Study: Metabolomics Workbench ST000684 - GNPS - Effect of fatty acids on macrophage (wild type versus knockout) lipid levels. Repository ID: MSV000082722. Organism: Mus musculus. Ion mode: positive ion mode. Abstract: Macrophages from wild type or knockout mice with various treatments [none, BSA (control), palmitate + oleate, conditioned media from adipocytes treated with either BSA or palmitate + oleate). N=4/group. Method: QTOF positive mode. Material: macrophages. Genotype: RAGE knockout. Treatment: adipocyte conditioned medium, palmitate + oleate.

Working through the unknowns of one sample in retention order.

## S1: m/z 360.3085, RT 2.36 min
105.0332 18 = C7H5O+
121.1014 9 = C9H13+
135.1156 12 = C10H15+
149.1314 6 = C11H17+
163.0742 92
233.2245 29 = C17H29+
251.2355 65 = C17H31O+
268.2972 9 = C18H38N+ (loss of C2H4O4)
269.2492 13
301.1402 26
325.2732 100 = C20H37O3+ (loss of H2O + NH3)
343.1534 24
343.2842 94 = C20H39O4+ (loss of NH3)
360.3102 30 = precursor
What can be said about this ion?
Ion C20H42NO4+, likely [M+NH4]+ of C20H38O4; structure open. Class: Glycerolipids.

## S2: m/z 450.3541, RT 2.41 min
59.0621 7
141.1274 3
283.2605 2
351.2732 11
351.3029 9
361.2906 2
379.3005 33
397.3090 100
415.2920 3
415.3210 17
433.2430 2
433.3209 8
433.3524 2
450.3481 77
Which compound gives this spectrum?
Ranked ion formulas (unconfirmed): C27H48NO4+ (score 0.33, explains 66%).

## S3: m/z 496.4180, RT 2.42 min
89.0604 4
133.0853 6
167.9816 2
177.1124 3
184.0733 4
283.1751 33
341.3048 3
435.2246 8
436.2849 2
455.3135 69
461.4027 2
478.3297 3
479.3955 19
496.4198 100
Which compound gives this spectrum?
The ion is C26H58NO7+. A better scan would help confirm this.

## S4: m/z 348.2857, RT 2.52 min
57.0723 4
71.0877 4
81.0710 2
83.0866 2
85.1015 3
95.0864 4 = C7H11+
109.1009 2
123.1168 2
221.2262 2
239.2365 25 = C16H31O+
257.2459 9 = C16H33O2+ (loss of C4H6NNa)
313.2740 100
331.2843 45
348.2893 24 = precursor
What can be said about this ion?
Tentative composition C20H39NNaO2+. Another ion of the same compound would help confirm this.

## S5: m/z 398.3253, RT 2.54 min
81.0702 5 = C6H9+
121.0996 9
131.0851 6 = C10H11+
145.1008 5 = C11H13+
173.1342 5
187.1480 5 = C14H19+
191.1793 7 = C14H23+
201.1617 6
271.2415 27 = C20H31+
289.2516 62 = C20H33O+
338.2924 15
363.2881 33 = C23H39O3+ (loss of H2O + NH3)
381.2990 100 = C23H41O4+ (loss of NH3)
398.3260 47 = precursor
Identity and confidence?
Ion C23H44NO4+, likely [M+NH4]+ of C23H40O4; structure open. Class: Glycerolipids.

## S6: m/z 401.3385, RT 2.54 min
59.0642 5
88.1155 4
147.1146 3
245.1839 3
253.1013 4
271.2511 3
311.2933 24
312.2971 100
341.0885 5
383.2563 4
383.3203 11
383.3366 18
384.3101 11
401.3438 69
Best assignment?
The ion is C27H45O2+. A better scan would help confirm this.

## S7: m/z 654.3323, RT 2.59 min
337.0236 2
393.0840 2
469.1209 2
525.1757 9 = C25H35O8P2+
581.2380 38 = C29H43O8P2+ (loss of C4H11N)
637.3006 100 = C33H51O8P2+ (loss of NH3)
654.3311 25 = precursor
Identity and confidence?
Tentative composition C33H54NO8P2+.
Ranked candidates for C33H50O8P2 [M+NH4]+: CC(C)(C)c1ccc(OP2(=O)OCC3(CO2)COP(=O)(Oc2ccc(C(C)(C)C)cc2C(C)(C)C)OC3)c(C(C)(C)C)c1: 0.38; none of these: 0.62

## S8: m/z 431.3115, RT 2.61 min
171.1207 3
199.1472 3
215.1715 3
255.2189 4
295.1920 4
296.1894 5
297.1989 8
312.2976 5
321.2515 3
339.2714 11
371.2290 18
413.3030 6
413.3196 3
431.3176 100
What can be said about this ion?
Tentative composition C27H43O4+. A better scan would help confirm this.

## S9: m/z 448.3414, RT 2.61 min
131.0853 13 = C10H11+
133.1008 9 = C10H13+
145.0990 9
157.1000 8 = C12H13+
159.1158 12 = C12H15+
171.1153 9 = C13H15+
173.1347 12
201.1593 7
239.1795 9 = C18H23+
321.2530 11
339.2687 39 = C24H35O+
413.3045 16 = C27H41O3+ (loss of H2O + NH3)
431.3148 65 = C27H43O4+ (loss of NH3)
448.3399 100 = precursor
What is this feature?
Probably MG 24:6, C27H42O4, as [M+NH4]+.

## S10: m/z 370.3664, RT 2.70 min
69.0720 2
95.0853 2
109.0992 4
123.1165 4
137.1343 2
151.1473 4 = C11H19+
191.1803 2
311.2979 7
317.3212 3
335.2950 7
338.2812 3
353.2585 2
353.3412 100 = C23H45O2+ (loss of NH3)
370.3662 23 = precursor
What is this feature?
Ion C23H48NO2+, likely [M+NH4]+ of C23H44O2; structure open.

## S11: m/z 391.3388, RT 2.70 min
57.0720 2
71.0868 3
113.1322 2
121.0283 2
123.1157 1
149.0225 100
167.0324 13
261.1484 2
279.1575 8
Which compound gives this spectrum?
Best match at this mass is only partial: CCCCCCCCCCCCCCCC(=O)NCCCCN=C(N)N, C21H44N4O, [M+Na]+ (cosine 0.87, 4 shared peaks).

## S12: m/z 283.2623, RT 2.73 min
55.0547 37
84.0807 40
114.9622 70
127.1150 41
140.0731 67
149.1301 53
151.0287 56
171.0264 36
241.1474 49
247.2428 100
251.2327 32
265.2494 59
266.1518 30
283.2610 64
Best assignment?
Neutral losses: 2 H2O to 247.2428. By mass alone: 55.0547 C4H7+.

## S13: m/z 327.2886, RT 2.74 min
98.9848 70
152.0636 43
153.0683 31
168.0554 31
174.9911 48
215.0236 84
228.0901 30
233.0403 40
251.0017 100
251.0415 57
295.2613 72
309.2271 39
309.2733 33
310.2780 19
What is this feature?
Tentative composition C20H39O3+. This spectrum alone may not be enough to confirm it.

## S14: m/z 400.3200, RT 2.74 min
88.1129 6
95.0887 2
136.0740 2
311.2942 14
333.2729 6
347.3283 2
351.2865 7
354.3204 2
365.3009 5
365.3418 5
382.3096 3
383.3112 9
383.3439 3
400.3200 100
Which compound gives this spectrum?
Tentative composition C26H42NO2+.

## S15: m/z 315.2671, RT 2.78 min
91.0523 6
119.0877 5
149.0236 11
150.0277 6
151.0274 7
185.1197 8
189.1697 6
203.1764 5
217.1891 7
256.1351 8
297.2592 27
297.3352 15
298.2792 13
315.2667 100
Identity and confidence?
Tentative composition C22H35O+. Possibly formed in the source.

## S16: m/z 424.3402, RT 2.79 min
121.1006 7 = C9H13+
123.1165 5 = C9H15+
133.1011 7 = C10H13+
135.1164 6 = C10H15+
203.1793 7 = C15H23+
217.1940 7 = C16H25+
297.2564 22 = C22H33+
315.2684 49 = C22H35O+
333.2794 7 = C22H37O2+ (loss of C3H9NO2)
351.3452 7
389.3046 22 = C25H41O3+ (loss of H2O + NH3)
407.3156 100 = C25H43O4+ (loss of NH3)
407.4074 9
424.3407 37 = precursor
Identity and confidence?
Ion C25H46NO4+, likely [M+NH4]+ of C25H42O4; structure open.

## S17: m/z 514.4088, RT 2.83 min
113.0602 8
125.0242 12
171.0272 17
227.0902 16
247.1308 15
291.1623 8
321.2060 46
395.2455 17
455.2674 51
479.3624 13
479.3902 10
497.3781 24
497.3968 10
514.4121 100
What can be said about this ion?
The ion is C29H56NO6+. A better scan would help confirm this.

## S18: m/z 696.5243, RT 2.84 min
89.0580 1
133.0823 1
177.1124 1
309.2777 42 = C20H37O2+
335.2890 1
353.3036 1
418.3392 1
441.3566 1
581.5378 2
636.2227 1
664.4637 1
679.4984 14 = C36H71O11+ (loss of NH3)
694.3164 1
696.5250 100 = precursor
What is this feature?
Tentatively CCCCCCCCC=CCCCCCCCC(=O)OCCOCCOCCOCCOCCOCCOCCOCCOCCO or a related isomer (C36H70O11, [M+NH4]+). Class: Fatty Acyls.
Ranked candidates for C36H70O11 [M+NH4]+: CCCCCCCCC=CCCCCCCCC(=O)OCCOCCOCCOCCOCCOCCOCCOCCOCCO: 0.59; none of these: 0.41

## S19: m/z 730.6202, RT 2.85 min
184.0699 1
247.2407 8 = C18H31+
265.2520 22 = C18H33O+
283.2636 5 = C18H35O2+
339.2885 41 = C21H39O3+
357.2973 100 = C21H41O4+
374.3271 59 = C21H44NO4+
What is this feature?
Probably MG 18:1, C21H40O4, as [2M+NH4]+. Another ion of the same compound would help confirm this.

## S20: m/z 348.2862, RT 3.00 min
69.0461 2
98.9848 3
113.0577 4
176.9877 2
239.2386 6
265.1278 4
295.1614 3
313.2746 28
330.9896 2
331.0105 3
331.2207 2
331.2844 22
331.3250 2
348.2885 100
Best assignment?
Ranked ion formulas (unconfirmed): C22H38NO2+ (score 0.13, explains 33%).

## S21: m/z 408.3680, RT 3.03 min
81.0195 7
133.0842 5
149.0232 60
167.0332 9
195.1226 23 = C8H19O5+
221.1743 30 = C11H25O4+
250.1764 46
266.1727 19
279.1581 5
362.2986 12
391.2867 30
391.3412 100 = C22H47O5+ (loss of NH3)
406.2938 9
408.3661 32 = precursor
Best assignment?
Tentative composition C22H50NO5+.
Ranked candidates for C22H46O5 [M+NH4]+: 2-[2-[2-(2-tetradecoxyethoxy)ethoxy]ethoxy]ethanol, CCCCCCCCCCCCCCOCCOCCOCCOCCO: 0.21; CC(C)CCCC(C)CCCC(C)CCCOCC(O)COCC(O)CO: 0.14; 3-(3-hexadecoxy-2-hydroxypropoxy)propane-1,2-diol, CCCCCCCCCCCCCCCCOCC(O)COCC(O)CO: 0.03; none of these: 0.62

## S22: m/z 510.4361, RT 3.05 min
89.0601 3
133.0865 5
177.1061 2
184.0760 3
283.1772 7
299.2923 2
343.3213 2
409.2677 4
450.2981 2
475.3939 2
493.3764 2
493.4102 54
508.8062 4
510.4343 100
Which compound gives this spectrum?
Neutral losses: NH3 to 493.4102. Ranked ion formulas (unconfirmed): C31H57N3NaO+ (score 0.85, explains 53%). Top candidate: [M+Na]+ of C31H57N3O. Assuming C31H57N3NaO+: fragments: 493.4102 C31H54N2NaO+, 283.1772 C16H24N2NaO+.

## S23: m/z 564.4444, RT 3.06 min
173.0827 1
285.1765 1
286.1728 4
286.3040 1
308.2969 1
309.2784 100 = C20H37O2+
392.2718 1
504.2454 2
504.2695 3
529.3560 2
529.3808 4
529.4055 2
547.4239 27
564.4457 91 = precursor
What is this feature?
Tentatively CCCCCCCCC=CCCCCCCCC(=O)OCCOCCOCCOCCOCCOCCO or a related isomer (C30H58O8, [M+NH4]+). Class: Fatty Acyls. A better scan would help confirm this.
Ranked candidates for C30H58O8 [M+NH4]+: CCCCCCCCC=CCCCCCCCC(=O)OCCOCCOCCOCCOCCOCCO: 0.56; none of these: 0.44

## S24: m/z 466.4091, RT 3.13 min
89.0602 6
133.0865 8
239.1478 11 = C10H23O6+
323.2283 6
324.2245 13
405.2289 5
406.2321 36
406.3185 5
419.3718 4 = C24H51O5+ (loss of CH5NO)
431.2672 17
448.3196 4
449.2792 8
449.3824 94 = C25H53O6+ (loss of NH3)
466.4104 100 = precursor
Which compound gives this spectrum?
Ion C25H56NO6+, likely [M+NH4]+ of C25H52O6; structure open. Class: Organooxygen compounds. A better scan would help confirm this.
Ranked candidates for C25H52O6 [M+NH4]+: CCCCCCCCCCCCCCCOCCOCCOCCOCCOCCO: 0.48; none of these: 0.52

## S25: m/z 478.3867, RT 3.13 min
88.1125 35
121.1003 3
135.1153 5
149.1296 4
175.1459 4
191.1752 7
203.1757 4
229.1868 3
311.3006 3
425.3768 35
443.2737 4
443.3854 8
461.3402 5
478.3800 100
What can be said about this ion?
By mass alone: 121.1003 C9H13+, 88.1125 C5H14N+.

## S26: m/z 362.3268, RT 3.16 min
57.0724 5
71.0874 5
81.0707 3
85.1024 3
95.0857 5 = C7H11+
97.1020 3
109.1013 4
123.1167 3
235.2420 3
253.2519 32 = C17H33O+
271.2621 9 = C17H35O2+ (loss of C3H9NO2)
327.2888 100 = C20H39O3+ (loss of H2O + NH3)
345.2992 50 = C20H41O4+ (loss of NH3)
362.3264 17 = precursor
What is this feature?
Probably MG 17:0, C20H40O4, as [M+NH4]+.

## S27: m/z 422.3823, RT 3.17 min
89.0606 7
133.0861 7
149.0194 3
177.1093 3
195.1205 10
323.2204 7
377.2611 4
381.1793 3
387.3171 7
404.3521 4
404.3771 2
405.2415 2
405.3568 100 = C23H49O5+ (loss of NH3)
422.3808 36 = precursor
What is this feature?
Tentatively 2-[2-[2-(2-pentadecoxyethoxy)ethoxy]ethoxy]ethanol, CCCCCCCCCCCCCCCOCCOCCOCCOCCO or a related isomer (C23H48O5, [M+NH4]+). A better scan would help confirm this.
Ranked candidates for C23H48O5 [M+NH4]+: 2-[2-[2-(2-pentadecoxyethoxy)ethoxy]ethoxy]ethanol, CCCCCCCCCCCCCCCOCCOCCOCCOCCO: 0.57; none of these: 0.43

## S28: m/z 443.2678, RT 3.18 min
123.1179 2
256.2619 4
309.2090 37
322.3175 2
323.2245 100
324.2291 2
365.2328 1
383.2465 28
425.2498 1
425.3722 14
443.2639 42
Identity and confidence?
Neutral losses: C2H4O2 to 383.2465. Ranked ion formulas (unconfirmed): C29H35N2O2+ (score 0.43, explains 71%).

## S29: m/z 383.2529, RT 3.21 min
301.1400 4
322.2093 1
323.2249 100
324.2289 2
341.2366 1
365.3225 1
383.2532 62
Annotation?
Tentative composition C20H40KO4+. Another ion of the same compound would help confirm this.
